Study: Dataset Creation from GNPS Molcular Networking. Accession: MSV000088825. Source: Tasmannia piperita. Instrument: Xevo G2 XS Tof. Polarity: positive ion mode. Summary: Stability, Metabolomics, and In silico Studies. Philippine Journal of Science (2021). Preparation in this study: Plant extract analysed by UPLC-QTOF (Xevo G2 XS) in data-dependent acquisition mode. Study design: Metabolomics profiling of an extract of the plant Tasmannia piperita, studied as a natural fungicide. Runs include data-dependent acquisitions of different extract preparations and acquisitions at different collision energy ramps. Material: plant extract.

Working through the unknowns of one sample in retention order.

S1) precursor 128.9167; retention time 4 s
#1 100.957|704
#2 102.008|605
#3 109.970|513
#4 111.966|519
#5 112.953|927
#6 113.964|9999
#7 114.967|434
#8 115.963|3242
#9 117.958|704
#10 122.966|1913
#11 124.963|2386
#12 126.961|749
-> Reads as inorganic or metal-containing ion. Confidence 0.80.

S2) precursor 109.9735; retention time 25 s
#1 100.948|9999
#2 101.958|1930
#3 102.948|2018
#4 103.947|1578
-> Reads as inorganic or metal-containing ion. This scan alone may not settle the call. Confidence 0.78.

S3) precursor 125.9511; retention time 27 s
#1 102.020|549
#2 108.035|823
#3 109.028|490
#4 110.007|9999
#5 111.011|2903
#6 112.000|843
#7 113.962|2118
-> Reads as inorganic or metal-containing ion. This scan alone may not settle the call. Confidence 0.77.

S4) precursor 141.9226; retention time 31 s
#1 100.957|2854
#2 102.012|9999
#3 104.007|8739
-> Reads as inorganic or metal-containing ion. This scan alone may not settle the call. Confidence 0.78.

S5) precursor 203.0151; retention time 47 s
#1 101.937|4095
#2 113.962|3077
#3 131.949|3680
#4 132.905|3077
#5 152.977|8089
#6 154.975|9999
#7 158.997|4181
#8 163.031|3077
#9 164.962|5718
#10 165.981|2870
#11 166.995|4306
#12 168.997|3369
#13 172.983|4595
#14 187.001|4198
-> Best ion formula, uncertain: C5H8NaO7+. The call may need more than this one scan.

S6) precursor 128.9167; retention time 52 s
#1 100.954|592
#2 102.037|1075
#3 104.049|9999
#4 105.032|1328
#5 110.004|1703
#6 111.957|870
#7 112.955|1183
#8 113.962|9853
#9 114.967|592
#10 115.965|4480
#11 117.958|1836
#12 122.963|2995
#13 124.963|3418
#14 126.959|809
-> Reads as inorganic or metal-containing ion. Confidence 0.80.

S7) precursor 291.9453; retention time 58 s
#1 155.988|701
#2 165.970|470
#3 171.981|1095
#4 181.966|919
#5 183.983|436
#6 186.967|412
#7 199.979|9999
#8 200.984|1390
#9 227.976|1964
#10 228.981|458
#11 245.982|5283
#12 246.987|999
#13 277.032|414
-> Reads as inorganic or metal-containing ion. Confidence 0.80.

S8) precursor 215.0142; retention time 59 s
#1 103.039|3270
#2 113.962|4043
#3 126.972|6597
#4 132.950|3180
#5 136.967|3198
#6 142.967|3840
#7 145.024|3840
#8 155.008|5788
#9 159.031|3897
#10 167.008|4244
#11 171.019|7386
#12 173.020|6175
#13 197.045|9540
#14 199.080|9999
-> No annotation.

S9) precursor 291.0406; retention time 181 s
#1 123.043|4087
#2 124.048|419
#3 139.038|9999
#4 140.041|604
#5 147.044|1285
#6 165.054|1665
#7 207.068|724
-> Not annotated.

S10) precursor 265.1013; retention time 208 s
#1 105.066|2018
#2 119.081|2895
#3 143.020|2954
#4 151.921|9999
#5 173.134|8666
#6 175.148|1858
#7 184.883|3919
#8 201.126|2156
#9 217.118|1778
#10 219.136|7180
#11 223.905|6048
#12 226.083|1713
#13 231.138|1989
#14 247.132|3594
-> Fragments with one fitting formula: 173.134 C13H17+, 119.081 C4H11N2O2+.

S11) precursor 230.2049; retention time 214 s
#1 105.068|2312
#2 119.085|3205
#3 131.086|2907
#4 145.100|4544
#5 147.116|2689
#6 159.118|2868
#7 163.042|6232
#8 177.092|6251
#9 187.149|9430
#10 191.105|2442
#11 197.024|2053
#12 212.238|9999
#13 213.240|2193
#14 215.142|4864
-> Unknown.

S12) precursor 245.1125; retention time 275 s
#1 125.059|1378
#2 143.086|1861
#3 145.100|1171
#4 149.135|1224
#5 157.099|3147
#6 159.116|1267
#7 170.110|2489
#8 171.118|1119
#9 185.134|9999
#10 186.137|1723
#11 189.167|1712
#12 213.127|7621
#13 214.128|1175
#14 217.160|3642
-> Fragments with one fitting formula: 171.118 C13H15+, 143.086 C11H11+.

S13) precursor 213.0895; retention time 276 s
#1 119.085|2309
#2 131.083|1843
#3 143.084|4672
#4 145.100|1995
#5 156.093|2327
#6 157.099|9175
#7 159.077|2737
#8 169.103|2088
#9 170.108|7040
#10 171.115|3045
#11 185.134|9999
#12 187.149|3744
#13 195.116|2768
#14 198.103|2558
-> Fragments with one fitting formula: 119.085 C9H11+.

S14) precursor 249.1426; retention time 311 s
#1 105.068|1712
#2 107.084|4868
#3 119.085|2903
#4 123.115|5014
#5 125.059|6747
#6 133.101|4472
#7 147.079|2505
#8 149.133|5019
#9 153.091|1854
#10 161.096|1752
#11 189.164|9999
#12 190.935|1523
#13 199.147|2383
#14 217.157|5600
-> Fragments with one fitting formula: 149.133 C11H17+, 133.101 C10H13+, 119.085 C9H11+.

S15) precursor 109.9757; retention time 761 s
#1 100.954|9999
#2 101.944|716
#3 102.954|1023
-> Reads as inorganic or metal-containing ion. This scan alone may not settle the call. Confidence 0.77.

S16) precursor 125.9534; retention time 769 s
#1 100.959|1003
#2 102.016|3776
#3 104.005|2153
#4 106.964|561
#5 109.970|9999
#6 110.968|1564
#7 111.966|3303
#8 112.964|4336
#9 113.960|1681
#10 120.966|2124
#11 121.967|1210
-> Reads as inorganic or metal-containing ion. Confidence 0.80.

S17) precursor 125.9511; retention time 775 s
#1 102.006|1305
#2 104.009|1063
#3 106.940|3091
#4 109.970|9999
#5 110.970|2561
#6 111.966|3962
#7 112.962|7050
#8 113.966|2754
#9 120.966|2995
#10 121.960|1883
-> Reads as inorganic or metal-containing ion. This scan alone may not settle the call. Confidence 0.78.

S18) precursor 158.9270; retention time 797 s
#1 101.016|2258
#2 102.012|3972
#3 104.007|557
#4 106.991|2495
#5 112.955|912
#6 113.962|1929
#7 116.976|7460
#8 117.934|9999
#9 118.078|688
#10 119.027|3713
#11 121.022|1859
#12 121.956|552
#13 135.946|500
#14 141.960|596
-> Reads as inorganic or metal-containing ion. Confidence 0.80.

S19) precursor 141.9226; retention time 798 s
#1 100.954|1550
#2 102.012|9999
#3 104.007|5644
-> Reads as inorganic or metal-containing ion. This scan alone may not settle the call. Confidence 0.77.

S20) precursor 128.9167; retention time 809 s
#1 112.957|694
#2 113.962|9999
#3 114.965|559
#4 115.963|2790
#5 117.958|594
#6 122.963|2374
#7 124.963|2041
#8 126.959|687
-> Reads as inorganic or metal-containing ion. Confidence 0.80.

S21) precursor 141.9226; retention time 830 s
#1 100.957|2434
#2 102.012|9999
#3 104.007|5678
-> Reads as inorganic or metal-containing ion. This scan alone may not settle the call. Confidence 0.75.

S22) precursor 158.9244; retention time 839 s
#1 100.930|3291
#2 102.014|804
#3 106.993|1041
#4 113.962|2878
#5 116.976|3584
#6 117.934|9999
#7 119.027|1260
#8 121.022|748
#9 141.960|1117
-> Reads as inorganic or metal-containing ion. Confidence 0.80.
